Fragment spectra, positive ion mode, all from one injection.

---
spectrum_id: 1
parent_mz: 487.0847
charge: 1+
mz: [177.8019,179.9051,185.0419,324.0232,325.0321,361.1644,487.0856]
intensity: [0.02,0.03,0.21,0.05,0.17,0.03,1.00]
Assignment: Mass differences fit C6H10O5 to 325.0321. Tentatively Hyperoside, O=c1c(OC2OC(CO)C(O)C(O)C2O)c(-c2ccc(O)c(O)c2)oc2cc(O)cc(O)c12 or a related isomer (C21H20O12, [M+Na]+). Likely class: Flavonoids. Estimated probability 0.64. Elutes at 4.6 min.
Chance of each structure for C21H20O12 [M+Na]+: Hyperoside, O=c1c(OC2OC(CO)C(O)C(O)C2O)c(-c2ccc(O)c(O)c2)oc2cc(O)cc(O)c12: 0.64 | Isoquercitroside, O=c1c(OC2OC(C(O)CO)C(O)C2O)c(-c2ccc(O)c(O)c2)oc2cc(O)cc(O)c12: 0.08 | other: 0.28

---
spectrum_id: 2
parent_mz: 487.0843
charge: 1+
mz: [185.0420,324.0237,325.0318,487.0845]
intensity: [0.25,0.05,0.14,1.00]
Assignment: Mass differences fit C6H10O5 to 325.0318. Tentatively Hyperoside, O=c1c(OC2OC(CO)C(O)C(O)C2O)c(-c2ccc(O)c(O)c2)oc2cc(O)cc(O)c12 or a related isomer (C21H20O12, [M+Na]+). Likely class: Flavonoids. Estimated probability 0.65. Elutes at 4.5 min.
Chance of each structure for C21H20O12 [M+Na]+: Hyperoside, O=c1c(OC2OC(CO)C(O)C(O)C2O)c(-c2ccc(O)c(O)c2)oc2cc(O)cc(O)c12: 0.65 | Isoquercitroside, O=c1c(OC2OC(C(O)CO)C(O)C2O)c(-c2ccc(O)c(O)c2)oc2cc(O)cc(O)c12: 0.08 | other: 0.27

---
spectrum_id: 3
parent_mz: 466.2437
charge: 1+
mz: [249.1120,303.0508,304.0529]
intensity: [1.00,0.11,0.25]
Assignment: Tentative composition C24H36NO8+. Estimated probability 0.59. Elutes at 4.6 min.

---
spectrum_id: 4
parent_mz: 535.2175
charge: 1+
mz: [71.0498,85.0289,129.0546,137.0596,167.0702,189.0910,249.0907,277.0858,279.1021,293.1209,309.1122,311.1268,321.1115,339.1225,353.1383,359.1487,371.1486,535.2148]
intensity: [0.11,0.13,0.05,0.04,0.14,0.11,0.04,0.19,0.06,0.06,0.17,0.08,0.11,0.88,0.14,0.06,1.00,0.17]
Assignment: Fragments: 371.1486 C21H23O6+, 339.1225 C20H19O5+. Likely formula C27H34O11 ([M+H]+, ion C27H35O11+). Estimated probability 0.83. Elutes at 4.7 min.

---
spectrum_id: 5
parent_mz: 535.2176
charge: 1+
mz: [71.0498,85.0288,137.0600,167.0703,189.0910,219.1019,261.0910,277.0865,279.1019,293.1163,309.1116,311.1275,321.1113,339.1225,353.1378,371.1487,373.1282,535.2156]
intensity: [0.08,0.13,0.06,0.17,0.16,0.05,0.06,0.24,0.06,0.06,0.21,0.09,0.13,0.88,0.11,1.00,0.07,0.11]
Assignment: Likely formula C27H34O11 ([M+H]+, ion C27H35O11+). Estimated probability 0.83. Elutes at 4.6 min.

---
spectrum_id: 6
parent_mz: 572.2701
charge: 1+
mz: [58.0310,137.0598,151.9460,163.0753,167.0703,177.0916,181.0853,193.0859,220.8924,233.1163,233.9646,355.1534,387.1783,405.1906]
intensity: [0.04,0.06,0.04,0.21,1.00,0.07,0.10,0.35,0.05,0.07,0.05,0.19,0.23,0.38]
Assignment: Main product ions: 405.1906 C22H29O7+, 193.0859 C11H13O3+, 167.0703 C9H11O3+. Tentatively Ssioriside, COc1cc(CC(CO)C(COC2OCC(O)C(O)C2O)Cc2cc(OC)c(O)c(OC)c2)cc(OC)c1O or a related isomer (C27H38O12, [M+NH4]+). Estimated probability 0.66. Elutes at 4.6 min.
Chance of each structure for C27H38O12 [M+NH4]+: Ssioriside, COc1cc(CC(CO)C(COC2OCC(O)C(O)C2O)Cc2cc(OC)c(O)c(OC)c2)cc(OC)c1O: 0.66 | other: 0.34

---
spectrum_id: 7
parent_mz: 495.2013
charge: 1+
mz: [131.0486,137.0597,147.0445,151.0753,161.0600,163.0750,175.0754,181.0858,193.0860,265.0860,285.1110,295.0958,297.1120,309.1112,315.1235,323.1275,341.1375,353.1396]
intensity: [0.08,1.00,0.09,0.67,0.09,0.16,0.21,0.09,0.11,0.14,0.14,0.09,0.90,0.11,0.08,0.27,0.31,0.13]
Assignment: Tentative composition C28H31O8+. Estimated probability 0.78. Elutes at 4.7 min.

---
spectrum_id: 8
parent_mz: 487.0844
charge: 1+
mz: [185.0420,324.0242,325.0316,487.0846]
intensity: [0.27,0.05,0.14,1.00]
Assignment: Mass differences fit C6H10O5 to 325.0316. Fragments: 325.0316 C15H10NaO7+, 185.0420 C6H10NaO5+. Tentatively Hyperoside, O=c1c(OC2OC(CO)C(O)C(O)C2O)c(-c2ccc(O)c(O)c2)oc2cc(O)cc(O)c12 or a related isomer (C21H20O12, [M+Na]+). Likely class: Flavonoids. Estimated probability 0.65. Elutes at 4.5 min.
Chance of each structure for C21H20O12 [M+Na]+: Hyperoside, O=c1c(OC2OC(CO)C(O)C(O)C2O)c(-c2ccc(O)c(O)c2)oc2cc(O)cc(O)c12: 0.65 | Isoquercitroside, O=c1c(OC2OC(C(O)CO)C(O)C2O)c(-c2ccc(O)c(O)c2)oc2cc(O)cc(O)c12: 0.08 | other: 0.27

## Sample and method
Source: Vaccinium macrocarpon
MS platform: Orbitrap Fusion
Study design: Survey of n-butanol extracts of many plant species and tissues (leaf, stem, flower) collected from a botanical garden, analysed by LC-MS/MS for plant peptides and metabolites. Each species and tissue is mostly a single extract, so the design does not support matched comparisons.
Setting: botanical garden, adult live plants
Material: stem
Study: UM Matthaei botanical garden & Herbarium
